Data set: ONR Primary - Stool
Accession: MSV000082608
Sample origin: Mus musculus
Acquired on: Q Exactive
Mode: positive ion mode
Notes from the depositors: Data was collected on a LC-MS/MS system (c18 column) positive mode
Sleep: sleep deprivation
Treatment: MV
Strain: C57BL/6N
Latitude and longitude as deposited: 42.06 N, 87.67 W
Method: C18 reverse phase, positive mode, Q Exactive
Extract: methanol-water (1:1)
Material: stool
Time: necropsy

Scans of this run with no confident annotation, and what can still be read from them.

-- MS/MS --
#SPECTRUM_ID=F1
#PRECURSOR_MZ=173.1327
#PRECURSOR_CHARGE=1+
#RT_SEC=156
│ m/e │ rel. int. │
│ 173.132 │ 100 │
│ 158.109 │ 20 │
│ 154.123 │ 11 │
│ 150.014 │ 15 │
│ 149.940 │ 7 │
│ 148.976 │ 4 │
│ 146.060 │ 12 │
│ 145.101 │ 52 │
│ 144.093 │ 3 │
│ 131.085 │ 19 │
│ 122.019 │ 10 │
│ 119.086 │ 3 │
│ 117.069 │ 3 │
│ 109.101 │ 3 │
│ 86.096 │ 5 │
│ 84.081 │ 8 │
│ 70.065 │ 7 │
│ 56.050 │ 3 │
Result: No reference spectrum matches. No formula scored well. Mass differences fit C2H4 to 145.101, C3H6 to 131.085. Low-mass fragments fit 145.101 C11H13+, 131.085 C10H11+, 119.086 C9H11+, 117.069 C9H9+.

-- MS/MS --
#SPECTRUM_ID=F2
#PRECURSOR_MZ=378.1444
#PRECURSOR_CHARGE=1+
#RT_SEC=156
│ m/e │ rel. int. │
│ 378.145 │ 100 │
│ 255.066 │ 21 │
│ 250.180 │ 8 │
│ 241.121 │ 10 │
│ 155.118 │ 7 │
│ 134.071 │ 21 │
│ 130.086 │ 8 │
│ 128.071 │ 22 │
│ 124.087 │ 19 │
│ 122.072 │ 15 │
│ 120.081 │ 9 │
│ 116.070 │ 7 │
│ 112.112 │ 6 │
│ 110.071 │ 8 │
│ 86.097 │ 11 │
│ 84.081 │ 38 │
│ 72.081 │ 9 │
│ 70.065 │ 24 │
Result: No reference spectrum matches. Formula candidates: C21H20N3O4+ (86% of fragment height). If right, neutral C21H19N3O4, [M+H]+. Under C21H20N3O4+: peaks explained: 255.066 C15H11O4+, 134.071 C7H8N3+, 130.086 C6H12NO2+, 128.071 C6H10NO2+, 124.087 C6H10N3+, 122.072 C6H8N3+, 120.081 C8H10N+, 116.070 C5H10NO2+, 110.071 C5H8N3+, 86.097 C5H12N+, 84.081 C5H10N+, 72.081 C4H10N+, 70.065 C4H8N+.

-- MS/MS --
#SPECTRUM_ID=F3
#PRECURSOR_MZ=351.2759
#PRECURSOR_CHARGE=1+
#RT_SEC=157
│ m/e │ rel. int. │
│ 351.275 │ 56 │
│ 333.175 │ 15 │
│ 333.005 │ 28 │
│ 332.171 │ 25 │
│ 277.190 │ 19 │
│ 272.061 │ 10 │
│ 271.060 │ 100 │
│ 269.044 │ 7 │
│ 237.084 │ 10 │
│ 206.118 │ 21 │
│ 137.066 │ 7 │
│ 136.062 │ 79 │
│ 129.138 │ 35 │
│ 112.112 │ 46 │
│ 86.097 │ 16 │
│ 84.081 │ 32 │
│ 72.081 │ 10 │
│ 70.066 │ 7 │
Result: Best ion formula, uncertain: C19H35N4O2+. This scan alone may not settle the call.

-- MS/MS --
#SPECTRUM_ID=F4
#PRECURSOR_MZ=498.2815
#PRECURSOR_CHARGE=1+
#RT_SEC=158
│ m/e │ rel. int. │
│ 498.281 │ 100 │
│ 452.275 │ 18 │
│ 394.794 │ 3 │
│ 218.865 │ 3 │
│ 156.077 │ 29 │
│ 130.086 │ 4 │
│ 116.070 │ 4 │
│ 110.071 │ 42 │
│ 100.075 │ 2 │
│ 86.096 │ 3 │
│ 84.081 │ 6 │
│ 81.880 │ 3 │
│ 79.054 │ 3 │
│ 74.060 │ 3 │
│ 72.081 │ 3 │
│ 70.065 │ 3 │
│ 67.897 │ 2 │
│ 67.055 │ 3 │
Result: Best ion formula, uncertain: C24H40N3O8+. This scan alone may not settle the call. Estimated probability 0.66.
Peak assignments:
  67.055 C5H7+
  70.065 C4H8N+
  72.081 C4H10N+
  74.060 C3H8NO+
  79.054 C6H7+
  84.081 C5H10N+
  86.096 C5H12N+
  100.075 C5H10NO+
  110.071 C5H8N3+
  116.070 C5H10NO2+
  130.086 C6H12NO2+
  156.077 C6H10N3O2+
  452.275 C23H38N3O6+ (CH2O2 lost)
  498.281 C24H40N3O8+ precursor

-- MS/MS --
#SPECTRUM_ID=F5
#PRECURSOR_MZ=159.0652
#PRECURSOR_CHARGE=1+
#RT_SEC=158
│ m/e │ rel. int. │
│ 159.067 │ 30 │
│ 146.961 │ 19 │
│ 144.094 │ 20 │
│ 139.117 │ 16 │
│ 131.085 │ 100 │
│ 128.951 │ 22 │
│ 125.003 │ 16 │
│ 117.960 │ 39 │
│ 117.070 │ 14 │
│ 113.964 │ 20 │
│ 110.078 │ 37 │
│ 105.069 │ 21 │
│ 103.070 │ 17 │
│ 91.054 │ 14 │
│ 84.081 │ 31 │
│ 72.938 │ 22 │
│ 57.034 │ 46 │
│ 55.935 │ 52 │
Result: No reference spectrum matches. No formula scored well. Low-mass fragments fit 91.054 C7H7+, 57.034 C3H5O+.

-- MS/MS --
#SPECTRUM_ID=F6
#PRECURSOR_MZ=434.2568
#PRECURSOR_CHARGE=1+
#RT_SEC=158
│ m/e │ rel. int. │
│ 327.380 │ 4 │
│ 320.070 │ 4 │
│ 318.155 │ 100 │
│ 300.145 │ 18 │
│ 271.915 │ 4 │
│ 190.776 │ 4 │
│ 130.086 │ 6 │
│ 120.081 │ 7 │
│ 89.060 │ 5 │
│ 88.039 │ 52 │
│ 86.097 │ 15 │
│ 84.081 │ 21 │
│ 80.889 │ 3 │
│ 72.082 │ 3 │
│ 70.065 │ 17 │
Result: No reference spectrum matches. No formula scored well. Low-mass fragments fit 130.086 C6H12NO2+, 120.081 C8H10N+, 88.039 C3H6NO2+, 86.097 C5H12N+, 84.081 C5H10N+, 70.065 C4H8N+. Possible markers: 84.081 (lysine or pipecolate immonium), 70.065 (proline immonium).

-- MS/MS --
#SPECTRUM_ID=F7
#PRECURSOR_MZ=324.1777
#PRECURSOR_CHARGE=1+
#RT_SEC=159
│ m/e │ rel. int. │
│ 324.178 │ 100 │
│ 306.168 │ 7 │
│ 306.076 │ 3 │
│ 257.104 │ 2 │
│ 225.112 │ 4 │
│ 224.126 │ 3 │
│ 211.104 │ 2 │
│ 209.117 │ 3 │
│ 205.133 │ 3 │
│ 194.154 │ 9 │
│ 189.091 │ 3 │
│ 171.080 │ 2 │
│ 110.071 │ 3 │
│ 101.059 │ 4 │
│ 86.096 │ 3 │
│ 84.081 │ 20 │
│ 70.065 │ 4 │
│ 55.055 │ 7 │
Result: Best ion formula, uncertain: C15H27NNaO5+. This scan alone may not settle the call. Estimated probability 0.78.
Peak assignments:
  55.055 C4H7+
  70.065 C4H8N+
  84.081 C5H10N+
  86.096 C5H12N+
  101.059 C5H9O2+
  171.080 C12H11O+ (C3H16NNaO4 lost)
  189.091 C12H13O2+ (C3H14NNaO3 lost)
  194.154 C12H20NO+ (C3H7NaO4 lost)
  209.117 C12H17O3+ (C3H10NNaO2 lost)
  224.126 C10H19NNaO3+ (C5H8O2 lost)
  225.112 C12H17O4+ (C3H10NNaO lost)
  306.168 C15H25NNaO4+ (H2O lost)
  324.178 C15H27NNaO5+ precursor

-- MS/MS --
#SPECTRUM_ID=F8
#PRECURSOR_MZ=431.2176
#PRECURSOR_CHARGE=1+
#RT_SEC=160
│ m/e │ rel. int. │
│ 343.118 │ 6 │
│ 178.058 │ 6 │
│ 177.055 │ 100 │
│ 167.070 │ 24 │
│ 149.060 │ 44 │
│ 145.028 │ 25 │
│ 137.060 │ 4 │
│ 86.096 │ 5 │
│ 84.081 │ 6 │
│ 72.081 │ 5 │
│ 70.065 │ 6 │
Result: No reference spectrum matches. Formula candidates: C23H31N2O6+ (98% of fragment height). Under C23H31N2O6+: assigned ions: 343.118 C19H19O6+, 177.055 C10H9O3+, 167.070 C9H11O3+, 149.060 C9H9O2+, 145.028 C9H5O2+, 137.060 C8H9O2+, 86.096 C5H12N+, 84.081 C5H10N+, 72.081 C4H10N+, 70.065 C4H8N+.
